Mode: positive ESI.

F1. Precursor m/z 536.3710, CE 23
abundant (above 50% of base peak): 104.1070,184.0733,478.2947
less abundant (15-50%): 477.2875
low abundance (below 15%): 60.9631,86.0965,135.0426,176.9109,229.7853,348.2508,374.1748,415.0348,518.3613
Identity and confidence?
Tentatively the lipid LPC 19:1 (C27H54NO7P, [M+H]+). This scan alone may not settle the call. Estimated probability 0.61. The spectrum may be mixed. RT = 4.9 min.
Fragment ions: m/z 184.0733 C5H15NO4P+; m/z 104.1070 C5H14NO+; m/z 86.0965 C5H12N+

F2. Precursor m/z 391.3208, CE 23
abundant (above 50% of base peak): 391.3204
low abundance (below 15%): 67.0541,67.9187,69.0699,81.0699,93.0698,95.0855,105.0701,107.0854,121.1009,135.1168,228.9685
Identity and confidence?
Ion formula probably C25H43O3+. Estimated probability 0.73. The spectrum may be mixed. RT = 5.0 min.
Fragment ions: m/z 391.3204 C25H43O3+ precursor; m/z 135.1168 C10H15+; m/z 121.1009 C9H13+; m/z 107.0854 C8H11+; m/z 105.0701 C8H9+; m/z 95.0855 C7H11+; m/z 93.0698 C7H9+; m/z 81.0699 C6H9+; m/z 69.0699 C5H9+; m/z 67.0541 C5H7+
Possible structures for C25H42O3 [M+H]+ (probability): 4-hydroxy-3-icos-19-en-11-ynyl-5-methyloxolan-2-one, C=CCCCCCCC#CCCCCCCCCCCC1C(=O)OC(C)C1O 16%; Zizanin-A, CC(C)CCCC(C)C1CCC2(C)CC3C(C(=O)CC3(C)O)C(C=O)CCC12 4%; none of these 80%

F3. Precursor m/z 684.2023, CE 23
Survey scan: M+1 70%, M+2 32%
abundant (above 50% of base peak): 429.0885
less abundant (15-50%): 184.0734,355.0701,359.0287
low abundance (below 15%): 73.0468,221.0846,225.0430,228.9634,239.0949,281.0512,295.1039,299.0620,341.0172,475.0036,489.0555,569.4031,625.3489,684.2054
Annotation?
Reads as siloxane background ion. Estimated probability 0.95. RT = 5.1 min

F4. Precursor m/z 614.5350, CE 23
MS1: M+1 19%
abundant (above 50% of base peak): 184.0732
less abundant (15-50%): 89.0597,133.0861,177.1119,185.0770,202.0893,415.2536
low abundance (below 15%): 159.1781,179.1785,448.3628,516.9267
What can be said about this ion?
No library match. Formula: undetermined. RT = 4.9 min

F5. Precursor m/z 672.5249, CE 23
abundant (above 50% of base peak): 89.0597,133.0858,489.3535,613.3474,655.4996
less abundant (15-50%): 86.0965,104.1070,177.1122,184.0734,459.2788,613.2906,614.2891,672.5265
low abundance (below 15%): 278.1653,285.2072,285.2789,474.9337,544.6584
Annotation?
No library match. Formula: undetermined. Losses from the precursor: NH3 to 655.4996. RT = 4.9 min

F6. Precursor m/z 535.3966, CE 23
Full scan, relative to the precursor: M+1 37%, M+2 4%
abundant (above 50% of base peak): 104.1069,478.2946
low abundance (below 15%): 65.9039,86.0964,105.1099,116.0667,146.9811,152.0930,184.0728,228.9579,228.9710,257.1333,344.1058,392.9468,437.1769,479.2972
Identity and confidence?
Composition C30H56NaO6+; not identified further. Another ion of the same compound would help confirm this. Much of the strong signal is not assigned to this ion. RT = 5.1 min

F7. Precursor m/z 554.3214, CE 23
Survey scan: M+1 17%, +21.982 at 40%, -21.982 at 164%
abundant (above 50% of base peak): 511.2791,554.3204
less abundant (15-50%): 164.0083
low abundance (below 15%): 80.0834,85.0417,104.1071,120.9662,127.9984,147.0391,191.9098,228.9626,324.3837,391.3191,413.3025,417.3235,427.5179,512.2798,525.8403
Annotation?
Likely the lipid PE O-22:3 (C27H50NO7P, [M+Na]+). Estimated probability 0.87. RT = 5.0 min.
Fragment ions: m/z 554.3204 C27H50NNaO7P+ precursor; m/z 511.2791 C25H45NaO7P+ loss of C2H5N; m/z 413.3025 C25H42NaO3+; m/z 391.3191 C23H44NaO3+; m/z 164.0083 C2H8NNaO4P+

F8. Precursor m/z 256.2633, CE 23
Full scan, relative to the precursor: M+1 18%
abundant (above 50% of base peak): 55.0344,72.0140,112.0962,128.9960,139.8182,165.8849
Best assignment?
Ion formula probably C16H34NO+. Much of the strong signal is not assigned to this ion. RT = 5.0 min

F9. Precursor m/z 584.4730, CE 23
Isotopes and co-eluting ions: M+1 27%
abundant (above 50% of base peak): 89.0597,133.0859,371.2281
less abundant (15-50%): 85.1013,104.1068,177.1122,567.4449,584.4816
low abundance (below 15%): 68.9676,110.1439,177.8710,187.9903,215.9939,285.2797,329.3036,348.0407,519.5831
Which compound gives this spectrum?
Tentatively CCCCCCCCCCCCCCOCCOCCOCCOCCOCCOCCOCCOCCO or a related isomer (C30H62O9, [M+NH4]+). Likely class: Organooxygen compounds. Estimated probability 0.67. RT = 5.0 min.
Fragment ions: m/z 567.4449 C30H63O9+ loss of NH3; m/z 371.2281 C16H35O9+; m/z 285.2797 C18H37O2+; m/z 177.1122 C8H17O4+; m/z 133.0859 C6H13O3+; m/z 89.0597 C4H9O2+; m/z 85.1013 C6H13+
Possible structures for C30H62O9 [M+NH4]+ (probability): CCCCCCCCCCCCCCOCCOCCOCCOCCOCCOCCOCCOCCO 67%; none of these 33%

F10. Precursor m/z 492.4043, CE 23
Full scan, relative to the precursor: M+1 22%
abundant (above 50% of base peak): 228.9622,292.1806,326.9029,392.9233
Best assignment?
Ion formula probably C30H54NO4+. This scan alone may not settle the call. RT = 4.9 min

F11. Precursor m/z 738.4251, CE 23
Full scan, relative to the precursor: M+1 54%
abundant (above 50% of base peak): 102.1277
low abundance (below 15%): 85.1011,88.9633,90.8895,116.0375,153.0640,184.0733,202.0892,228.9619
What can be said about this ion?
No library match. Formula: undetermined. RT = 5.0 min

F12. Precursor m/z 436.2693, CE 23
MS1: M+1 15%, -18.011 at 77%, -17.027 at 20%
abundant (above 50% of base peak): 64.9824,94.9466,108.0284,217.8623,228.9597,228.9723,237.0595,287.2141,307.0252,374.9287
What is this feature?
Ion formula probably C24H38NO6+. This scan alone may not settle the call. Much of the strong signal is not assigned to this ion. RT = 5.0 min

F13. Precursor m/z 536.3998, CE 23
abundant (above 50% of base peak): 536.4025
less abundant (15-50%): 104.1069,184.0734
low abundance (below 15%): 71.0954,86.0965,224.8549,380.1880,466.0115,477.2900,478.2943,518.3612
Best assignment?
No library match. Formula: undetermined. The spectrum may be mixed. RT = 5.0 min

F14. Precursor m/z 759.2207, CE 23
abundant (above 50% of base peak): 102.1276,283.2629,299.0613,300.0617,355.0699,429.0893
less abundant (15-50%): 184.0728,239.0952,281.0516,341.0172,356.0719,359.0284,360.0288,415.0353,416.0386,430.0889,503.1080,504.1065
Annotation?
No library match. Formula: undetermined. The spectrum may be mixed. RT = 5.0 min

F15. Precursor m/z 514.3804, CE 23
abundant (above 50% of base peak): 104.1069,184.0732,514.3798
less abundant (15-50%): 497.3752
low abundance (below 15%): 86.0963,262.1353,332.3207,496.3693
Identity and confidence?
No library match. Formula: undetermined. Losses from the precursor: H2O to 496.3693. RT = 4.9 min

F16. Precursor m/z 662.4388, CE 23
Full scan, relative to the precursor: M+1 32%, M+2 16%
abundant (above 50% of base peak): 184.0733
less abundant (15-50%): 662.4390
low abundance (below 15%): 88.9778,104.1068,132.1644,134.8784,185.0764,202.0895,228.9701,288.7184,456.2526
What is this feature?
C34H65NO9P+; most likely C34H66NO10P as [M+H-H2O]+. No structure assigned. This scan alone may not settle the call. Estimated probability 0.76. RT = 4.9 min.
Fragment ions: m/z 662.4390 C34H65NO9P+ precursor; m/z 184.0733 C5H15NO4P+

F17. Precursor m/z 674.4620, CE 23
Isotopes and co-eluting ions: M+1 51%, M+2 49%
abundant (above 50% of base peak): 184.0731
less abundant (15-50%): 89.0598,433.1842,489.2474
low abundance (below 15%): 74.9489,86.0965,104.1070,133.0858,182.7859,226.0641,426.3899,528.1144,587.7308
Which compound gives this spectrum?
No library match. Tentative formulas, best first: C39H64NO8+ 0.70. Assuming C39H64NO8+: peaks explained: 489.2474 C27H37O8+, 433.1842 C23H29O8+, 104.1070 C5H14NO+, 86.0965 C5H12N+. RT = 5.0 min

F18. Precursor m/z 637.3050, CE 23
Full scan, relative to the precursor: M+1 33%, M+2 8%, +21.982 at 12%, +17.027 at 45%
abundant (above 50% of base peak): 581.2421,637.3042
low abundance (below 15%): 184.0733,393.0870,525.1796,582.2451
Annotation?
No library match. Tentative formulas, best first: C29H49O15+ 0.42. Losses from the precursor: C4H8 to 581.2421. RT = 5.0 min

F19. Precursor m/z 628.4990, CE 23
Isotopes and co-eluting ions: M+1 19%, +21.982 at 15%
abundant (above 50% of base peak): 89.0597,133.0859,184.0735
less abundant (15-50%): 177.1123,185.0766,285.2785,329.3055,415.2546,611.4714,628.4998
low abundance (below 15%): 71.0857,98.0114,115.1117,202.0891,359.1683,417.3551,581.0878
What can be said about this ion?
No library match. Formula: undetermined. RT = 5.0 min

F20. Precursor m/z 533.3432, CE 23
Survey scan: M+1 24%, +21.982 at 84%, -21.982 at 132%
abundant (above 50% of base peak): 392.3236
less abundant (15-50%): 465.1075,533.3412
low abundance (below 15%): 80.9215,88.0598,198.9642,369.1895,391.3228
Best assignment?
Ion formula probably C27H51NO7P+. The selected precursor is its M+1 isotope peak. RT = 5.0 min

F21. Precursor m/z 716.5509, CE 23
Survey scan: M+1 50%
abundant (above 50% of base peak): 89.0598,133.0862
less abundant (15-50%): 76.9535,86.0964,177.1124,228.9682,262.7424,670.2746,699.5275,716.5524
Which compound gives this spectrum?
Ion formula probably C36H78NO12+. This scan alone may not settle the call. Estimated probability 0.78. RT = 4.9 min.
Fragment ions: m/z 716.5524 C36H78NO12+ precursor; m/z 177.1124 C8H17O4+; m/z 133.0862 C6H13O3+; m/z 89.0598 C4H9O2+

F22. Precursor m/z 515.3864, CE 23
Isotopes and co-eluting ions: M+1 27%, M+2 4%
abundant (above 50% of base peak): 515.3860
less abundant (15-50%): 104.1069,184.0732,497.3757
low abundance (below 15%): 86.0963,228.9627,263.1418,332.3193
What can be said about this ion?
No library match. Tentative formulas, best first: C28H55N2O4S+ 0.39. Losses from the precursor: H2O to 497.3757. RT = 5.0 min

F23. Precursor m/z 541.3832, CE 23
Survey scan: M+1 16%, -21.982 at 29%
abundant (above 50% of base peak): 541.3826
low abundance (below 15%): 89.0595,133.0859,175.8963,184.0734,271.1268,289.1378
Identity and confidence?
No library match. Formula: undetermined. RT = 4.9 min

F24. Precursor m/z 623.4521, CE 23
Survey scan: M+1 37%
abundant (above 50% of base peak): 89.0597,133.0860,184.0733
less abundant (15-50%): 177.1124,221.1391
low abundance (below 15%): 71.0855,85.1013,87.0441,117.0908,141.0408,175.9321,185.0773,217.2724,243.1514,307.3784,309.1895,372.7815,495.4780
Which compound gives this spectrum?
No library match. Formula: undetermined. RT = 5.0 min

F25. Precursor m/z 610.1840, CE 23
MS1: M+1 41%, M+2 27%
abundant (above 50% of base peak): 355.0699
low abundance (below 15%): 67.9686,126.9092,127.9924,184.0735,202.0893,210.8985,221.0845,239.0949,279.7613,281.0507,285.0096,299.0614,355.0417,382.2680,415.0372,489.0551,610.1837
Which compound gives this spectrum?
Reads as siloxane background ion. Estimated probability 0.95. RT = 5.1 min

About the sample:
Organism: Homo sapiens
MS platform: Thermo Orbitrap Exploris 240
Strain: HFF-hTERT fibroblasts
Material: cultured fibroblast cells
Time: 72 hours post infection
Treatment: HCMV infection (TB40/E-GFP)
Sample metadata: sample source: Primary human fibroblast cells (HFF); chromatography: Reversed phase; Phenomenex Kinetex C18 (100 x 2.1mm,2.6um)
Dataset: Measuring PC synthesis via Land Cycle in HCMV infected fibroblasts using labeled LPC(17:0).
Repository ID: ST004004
